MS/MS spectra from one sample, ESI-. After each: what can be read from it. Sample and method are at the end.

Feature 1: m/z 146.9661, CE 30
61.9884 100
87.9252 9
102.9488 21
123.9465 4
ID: Reads as inorganic or metal-containing ion. A better scan would help confirm this. Estimated probability 0.78. RT 12.5 min.

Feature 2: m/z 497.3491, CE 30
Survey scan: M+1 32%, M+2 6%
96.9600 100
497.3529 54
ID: Best ion formula, uncertain: C28H49O7-. A better scan would help confirm this. RT 12.4 min.

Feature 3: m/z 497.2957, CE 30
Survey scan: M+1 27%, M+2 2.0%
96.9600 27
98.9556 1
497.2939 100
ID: Best ion formula, uncertain: C27H45O6S-. A better scan would help confirm this. Estimated probability 0.74. RT 12.6 min.
Annotated peaks: 96.9600: HO4S-; 497.2939: precursor
Candidates for C27H46O6S [M-H]-, with the chance of each: CC(C)CCCC(CO)C1CCC2C3CC=C4C(O)C(OS(=O)(=O)O)CCC4(C)C3CCC12C (5%); CC(C)C(CCC(C)C1CCC2C3C(O)CC4CC(=O)CCC4(C)C3CCC12C)OS(=O)(=O)O (in silico) (4%); CC(C)CCCC(COS(=O)(=O)O)C1CCC2C3CC=C4C(O)C(O)CCC4(C)C3CCC12C (3%); none of these (88%)

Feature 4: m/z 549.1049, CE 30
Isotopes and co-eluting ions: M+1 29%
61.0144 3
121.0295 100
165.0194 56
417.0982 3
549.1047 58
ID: Tentatively O=C(O)c1ccc(C(=O)OCCOC(=O)c2ccc(C(=O)OCCOC(=O)c3ccc(C(=O)O)cc3)cc2)cc1 or a related isomer (C28H22O12, [M-H]-). Estimated probability 0.50. RT 12.3 min.
Annotated peaks: 121.0295: C7H5O2-; 165.0194: C8H5O4-; 549.1047: precursor
Candidates for C28H22O12 [M-H]-, with the chance of each: O=C(O)c1ccc(C(=O)OCCOC(=O)c2ccc(C(=O)OCCOC(=O)c3ccc(C(=O)O)cc3)cc2)cc1 (38%); none of these (62%)

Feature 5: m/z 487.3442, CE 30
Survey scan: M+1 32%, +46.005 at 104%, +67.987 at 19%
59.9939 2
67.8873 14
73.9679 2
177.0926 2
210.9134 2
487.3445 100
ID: Best ion formula, uncertain: C30H47O5-. RT 12.4 min.

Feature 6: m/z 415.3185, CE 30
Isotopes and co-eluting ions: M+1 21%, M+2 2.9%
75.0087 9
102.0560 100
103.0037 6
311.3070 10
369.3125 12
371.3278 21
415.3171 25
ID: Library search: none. Tentative formulas, best first: C22H43N2O5- (score 0.85, explains 74%). Under C22H43N2O5-: peaks explained: 371.3278 C21H43N2O3-, 369.3125 C21H41N2O3-, 311.3070 C19H39N2O-, 103.0037 C3H3O4-, 102.0560 C4H8NO2-, 75.0087 C2H3O3-. Mass differences fit CO2 to 371.3278, CH2O2 to 369.3125. RT 12.6 min.

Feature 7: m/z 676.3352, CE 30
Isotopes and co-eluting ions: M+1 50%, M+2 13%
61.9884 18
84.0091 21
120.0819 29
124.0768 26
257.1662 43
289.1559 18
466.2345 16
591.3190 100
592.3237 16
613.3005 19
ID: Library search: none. No confident formula. RT 12.4 min.

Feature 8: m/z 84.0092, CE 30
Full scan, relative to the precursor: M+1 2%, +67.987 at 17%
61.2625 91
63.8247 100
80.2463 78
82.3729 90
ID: Best ion formula, uncertain: C3H2NO2-. A better scan would help confirm this. Much of the strong signal is not assigned to this ion. RT 12.5 min.

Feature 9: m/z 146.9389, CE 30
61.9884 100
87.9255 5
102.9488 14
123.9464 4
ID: Reads as inorganic or metal-containing ion. A better scan would help confirm this. Estimated probability 0.77. The spectrum may be mixed. RT 12.6 min.

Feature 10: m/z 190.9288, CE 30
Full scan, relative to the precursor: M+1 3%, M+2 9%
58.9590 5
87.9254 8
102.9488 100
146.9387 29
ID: Reads as inorganic or metal-containing ion. Estimated probability 0.80. RT 12.5 min.

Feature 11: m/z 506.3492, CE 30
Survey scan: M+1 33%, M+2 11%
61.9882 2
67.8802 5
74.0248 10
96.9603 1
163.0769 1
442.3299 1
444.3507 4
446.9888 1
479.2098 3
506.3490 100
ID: Best ion formula, uncertain: C29H48NO6-. Likely class: Steroids and steroid derivatives. Estimated probability 0.79. RT 12.5 min.
Annotated peaks: 74.0248: C2H4NO2-; 163.0769: C10H11O2-; 506.3490: precursor

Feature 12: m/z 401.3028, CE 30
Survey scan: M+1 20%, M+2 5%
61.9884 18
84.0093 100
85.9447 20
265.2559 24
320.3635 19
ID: Best ion formula, uncertain: C21H41N2O5-. This ion alone may not settle the call. Estimated probability 0.79. RT 12.5 min.
Annotated peaks: 84.0093: C3H2NO2-

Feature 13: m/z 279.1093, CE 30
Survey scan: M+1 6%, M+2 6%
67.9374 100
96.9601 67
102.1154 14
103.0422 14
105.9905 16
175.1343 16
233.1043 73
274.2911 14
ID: Best ion formula, uncertain: C11H19O8-. A better scan would help confirm this. Much of the strong signal is not assigned to this ion. RT 12.5 min.

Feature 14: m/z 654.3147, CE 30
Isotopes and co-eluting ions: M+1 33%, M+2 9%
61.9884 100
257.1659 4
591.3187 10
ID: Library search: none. No confident formula. RT 12.4 min.

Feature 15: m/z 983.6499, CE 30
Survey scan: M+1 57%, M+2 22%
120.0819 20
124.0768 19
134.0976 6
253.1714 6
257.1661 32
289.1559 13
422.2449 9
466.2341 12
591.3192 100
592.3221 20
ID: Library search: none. No confident formula. RT 12.4 min.

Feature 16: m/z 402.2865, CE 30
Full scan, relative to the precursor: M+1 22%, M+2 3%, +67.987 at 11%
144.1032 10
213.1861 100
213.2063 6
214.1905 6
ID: A weak lead: CAR 13:0, C20H39NO4, [M+HCOO]-. Estimated probability 0.53. RT 12.5 min.
Annotated peaks: 144.1032: C7H14NO2-; 213.1861: C13H25O2-

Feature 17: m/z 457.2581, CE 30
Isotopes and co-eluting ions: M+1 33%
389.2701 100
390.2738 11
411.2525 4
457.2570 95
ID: Best ion formula, uncertain: C25H38NaO6-. This ion alone may not settle the call. Estimated probability 0.90. RT 12.5 min.
Annotated peaks: 389.2701: C24H37O4-; 411.2525: C24H36NaO4-; 457.2570: precursor

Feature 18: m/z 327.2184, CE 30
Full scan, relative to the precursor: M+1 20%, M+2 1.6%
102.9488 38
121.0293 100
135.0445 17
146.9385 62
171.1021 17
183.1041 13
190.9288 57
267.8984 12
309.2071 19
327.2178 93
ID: Best ion formula, uncertain: C18H31O5-. RT 12.6 min.

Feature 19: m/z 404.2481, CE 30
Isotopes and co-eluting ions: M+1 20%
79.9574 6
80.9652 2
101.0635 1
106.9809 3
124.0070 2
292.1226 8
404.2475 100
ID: A weak lead: FA 18:1;O amide of taurine, C20H39NO5S, [M-H]-. Estimated probability 0.54. RT 12.4 min.
Annotated peaks: 80.9652: HO3S-; 106.9809: C2H3O3S-; 124.0070: C2H6NO3S-; 292.1226: C12H22NO5S-; 404.2475: precursor

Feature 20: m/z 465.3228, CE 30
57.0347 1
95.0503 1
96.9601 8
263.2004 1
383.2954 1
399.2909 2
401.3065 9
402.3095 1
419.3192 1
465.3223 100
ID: Best ion formula, uncertain: C27H45O6-. Estimated probability 0.66. The spectrum may be mixed. RT 12.6 min.
Annotated peaks: 57.0347: C3H5O-; 95.0503: C6H7O-; 383.2954: C26H39O2-; 399.2909: C26H39O3-; 401.3065: C26H41O3-; 465.3223: precursor

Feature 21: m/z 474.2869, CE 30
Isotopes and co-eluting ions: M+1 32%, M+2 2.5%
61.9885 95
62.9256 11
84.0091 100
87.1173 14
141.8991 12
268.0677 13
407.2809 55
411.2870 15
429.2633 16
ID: Best ion formula, uncertain: C27H40NO6-. A better scan would help confirm this. Estimated probability 0.82. RT 12.5 min.
Annotated peaks: 84.0091: C3H2NO2-; 87.1173: C6H15-; 407.2809: C24H39O5-; 429.2633: C26H37O5-

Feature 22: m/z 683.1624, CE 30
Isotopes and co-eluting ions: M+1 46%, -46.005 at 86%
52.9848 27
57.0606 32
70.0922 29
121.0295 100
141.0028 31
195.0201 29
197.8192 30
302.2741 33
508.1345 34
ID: Best ion formula, uncertain: C33H31O16-. Much of the strong signal is not assigned to this ion. RT 12.4 min.

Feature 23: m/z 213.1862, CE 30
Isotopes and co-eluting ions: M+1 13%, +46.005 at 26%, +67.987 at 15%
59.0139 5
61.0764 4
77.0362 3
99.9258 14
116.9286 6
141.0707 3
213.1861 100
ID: Best ion formula, uncertain: C13H25O2-. RT 12.5 min.

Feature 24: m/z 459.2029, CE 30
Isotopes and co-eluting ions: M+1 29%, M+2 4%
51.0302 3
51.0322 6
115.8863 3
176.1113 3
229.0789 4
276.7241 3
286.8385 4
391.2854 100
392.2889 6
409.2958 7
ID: Best ion formula, uncertain: C25H31O8-. RT 12.5 min.

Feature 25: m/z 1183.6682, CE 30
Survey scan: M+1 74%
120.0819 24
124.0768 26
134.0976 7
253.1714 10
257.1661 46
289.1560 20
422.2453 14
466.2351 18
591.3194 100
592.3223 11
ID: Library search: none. No confident formula. RT 12.4 min.

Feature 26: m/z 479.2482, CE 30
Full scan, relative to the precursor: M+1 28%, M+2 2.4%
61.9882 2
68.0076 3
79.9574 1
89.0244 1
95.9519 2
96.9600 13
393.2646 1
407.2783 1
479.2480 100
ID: Best ion formula, uncertain: C26H39O6S-. Estimated probability 0.78. RT 12.6 min.
Annotated peaks: 89.0244: C3H5O3-; 96.9600: HO4S-; 393.2646: C23H37O5-; 479.2480: precursor

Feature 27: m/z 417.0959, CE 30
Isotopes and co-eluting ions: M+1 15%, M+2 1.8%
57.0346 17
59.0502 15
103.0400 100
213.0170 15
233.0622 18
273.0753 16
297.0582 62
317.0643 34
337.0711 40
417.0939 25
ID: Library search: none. No confident formula. RT 12.5 min.

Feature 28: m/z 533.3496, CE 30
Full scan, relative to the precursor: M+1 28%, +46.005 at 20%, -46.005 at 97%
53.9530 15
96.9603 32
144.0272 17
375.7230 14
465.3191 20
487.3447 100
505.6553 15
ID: Best ion formula, uncertain: C31H49O7-. RT 12.4 min.

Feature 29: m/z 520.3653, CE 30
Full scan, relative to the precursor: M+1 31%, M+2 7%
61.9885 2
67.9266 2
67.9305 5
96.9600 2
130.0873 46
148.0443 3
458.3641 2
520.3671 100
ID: Best ion formula, uncertain: C30H50NO6-. A better scan would help confirm this. Estimated probability 0.80. RT 12.4 min.
Annotated peaks: 130.0873: C6H12NO2-; 458.3641: C29H48NO3-; 520.3671: precursor
Candidates for C30H51NO6 [M-H]-, with the chance of each: Leucocholic acid, CC(C)CC(NC(=O)CCC(C)C1CCC2C3C(O)CC4CC(O)CCC4(C)C3CC(O)C12C)C(=O)O (6%); CC(CCC(=O)NCCCCCC(=O)O)C1CCC2C3C(O)CC4CC(O)CCC4(C)C3CC(O)C12C (4%); Ile-CA, CCC(C)C(NC(=O)CCC(C)C1CCC2C3C(O)CC4CC(O)CCC4(C)C3CC(O)C12C)C(=O)O (3%); CCC(C)C(NC(=O)CCC(C)C1CCC2C3CC(O)C4CC(O)CCC4(C)C3CC(O)C12C)C(=O)O (3%); none of these (84%)

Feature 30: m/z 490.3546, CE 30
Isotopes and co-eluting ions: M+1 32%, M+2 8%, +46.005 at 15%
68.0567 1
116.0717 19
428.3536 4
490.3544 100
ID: Tentatively Val-UDCA, CC(C)C(NC(=O)CCC(C)C1CCC2C3C(O)CC4CC(O)CCC4(C)C3CCC12C)C(=O)O or a related isomer (C29H49NO5, [M-H]-). Likely class: Steroids and steroid derivatives. Estimated probability 0.58. RT 12.4 min.
Annotated peaks: 116.0717: C5H10NO2-; 428.3536: C28H46NO2-; 490.3544: precursor
Candidates for C29H49NO5 [M-H]-, with the chance of each: Val-UDCA, CC(C)C(NC(=O)CCC(C)C1CCC2C3C(O)CC4CC(O)CCC4(C)C3CCC12C)C(=O)O (13%); Val-DCA, CC(C)C(NC(=O)CCC(C)C1CCC2C3CCC4CC(O)CCC4(C)C3CC(O)C12C)C(=O)O (10%); CC(C)C(N)C(=O)OC1CCC2(C)C(C1)CC(O)C1C2CCC2(C)C(C(C)CCC(=O)O)CCC12 (5%); none of these (72%)

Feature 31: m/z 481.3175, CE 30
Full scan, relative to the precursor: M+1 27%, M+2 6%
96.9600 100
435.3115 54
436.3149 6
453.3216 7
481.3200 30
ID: The ion is C27H45O7-. RT 12.5 min.

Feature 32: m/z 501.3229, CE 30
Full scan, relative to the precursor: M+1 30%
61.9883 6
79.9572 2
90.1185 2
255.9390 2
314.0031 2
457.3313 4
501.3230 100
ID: The ion is C30H45O6-. A better scan would help confirm this. RT 12.5 min.

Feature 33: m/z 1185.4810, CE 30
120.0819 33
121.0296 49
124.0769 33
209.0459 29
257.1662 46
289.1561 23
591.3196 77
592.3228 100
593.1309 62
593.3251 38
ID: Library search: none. No confident formula. The spectrum may be mixed. RT 12.4 min.

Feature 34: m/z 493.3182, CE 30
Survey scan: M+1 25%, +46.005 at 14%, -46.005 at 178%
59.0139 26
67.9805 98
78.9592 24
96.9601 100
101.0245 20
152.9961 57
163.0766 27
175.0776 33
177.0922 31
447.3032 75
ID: Best ion formula, uncertain: C28H45O7-. A better scan would help confirm this. Much of the strong signal is not assigned to this ion. RT 12.5 min.

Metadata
MS platform: Thermo Scientific Q Exactive Plus
Repository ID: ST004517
